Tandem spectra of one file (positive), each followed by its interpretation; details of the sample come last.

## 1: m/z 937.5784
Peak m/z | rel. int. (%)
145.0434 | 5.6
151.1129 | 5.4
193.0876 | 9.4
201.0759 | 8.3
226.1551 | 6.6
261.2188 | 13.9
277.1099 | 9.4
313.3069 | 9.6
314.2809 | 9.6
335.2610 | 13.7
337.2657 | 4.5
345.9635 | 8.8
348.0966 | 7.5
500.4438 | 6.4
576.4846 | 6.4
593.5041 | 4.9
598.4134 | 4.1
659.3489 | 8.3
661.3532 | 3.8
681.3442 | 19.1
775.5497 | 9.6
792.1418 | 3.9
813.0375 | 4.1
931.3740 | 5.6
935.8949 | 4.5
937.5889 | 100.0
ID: Best ion formula, uncertain: C51H86O13P+. RT = 15.3 min

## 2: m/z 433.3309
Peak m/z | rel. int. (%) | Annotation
55.0624 | 4.1 | 
56.9141 | 4.8 | 
57.0703 | 69.3 | C4H9+
58.0730 | 5.3 | 
71.0854 | 83.2 | C5H11+
72.0884 | 6.6 | 
85.1014 | 100.0 | C6H13+
97.1009 | 4.1 | C7H13+
111.1150 | 4.6 | 
127.1485 | 23.8 | C9H19+
138.0645 | 4.8 | 
141.1606 | 12.9 | 
142.1669 | 4.9 | 
149.0229 | 97.8 | C8H5O3+
151.0750 | 12.2 | C9H11O2+
161.0600 | 6.9 | C10H9O2+
163.0791 | 6.9 | 
165.0558 | 5.8 | 
165.0928 | 7.6 | 
166.0579 | 5.2 | 
167.0703 | 36.4 | C9H11O3+
168.0748 | 8.6 | 
179.1044 | 4.0 | 
189.0883 | 4.0 | 
192.0748 | 7.5 | 
325.1599 | 3.8 | 
371.2313 | 4.2 | 
431.3513 | 14.7 | 
ID: Likely formula C27H44O4 ([M+H]+, ion C27H45O4+). Likely class: Benzene and substituted derivatives. RT = 15.3 min.
Ranked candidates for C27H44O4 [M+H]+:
  14% CC(C)CCCCCCCOC(=O)c1ccccc1C(=O)OCCCCCCC(C)C
  9% 2-O-decyl 1-O-nonyl benzene-1,2-dicarboxylate, CCCCCCCCCCOC(=O)c1ccccc1C(=O)OCCCCCCCCC
  77% none of these

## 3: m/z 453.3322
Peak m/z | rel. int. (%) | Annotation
45.0322 | 4.8 | 
46.0656 | 2.2 | 
57.0708 | 3.5 | 
60.0813 | 3.0 | 
109.0661 | 4.7 | 
147.0641 | 3.4 | 
149.0241 | 1.8 | 
172.1881 | 3.7 | 
177.1124 | 2.1 | 
187.0362 | 100.0 | C9H8NaO3+
188.0403 | 16.5 | 
189.0386 | 3.1 | 
200.1513 | 2.6 | 
205.0491 | 2.2 | 
208.2137 | 3.0 | 
248.9680 | 2.2 | 
263.1396 | 2.6 | 
282.2165 | 3.3 | 
351.2157 | 1.6 | 
372.2238 | 1.9 | 
393.0020 | 1.8 | 
413.2656 | 4.7 | 
451.3938 | 2.7 | 
451.8311 | 2.3 | 
453.3324 | 99.1 | C28H46NaO3+ precursor
ID: Best ion formula, uncertain: C28H46NaO3+. Another ion of the same compound would help confirm this. RT = 15.4 min

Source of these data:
MS platform: Bruker Daltonics maXis series
Sample: run type: pooled QC; method: diluted 1:10 injection, positive mode
Data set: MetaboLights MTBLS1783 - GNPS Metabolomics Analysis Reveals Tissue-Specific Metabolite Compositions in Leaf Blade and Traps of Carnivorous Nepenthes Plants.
Tags: GNPS Metabolomics MetaboLights
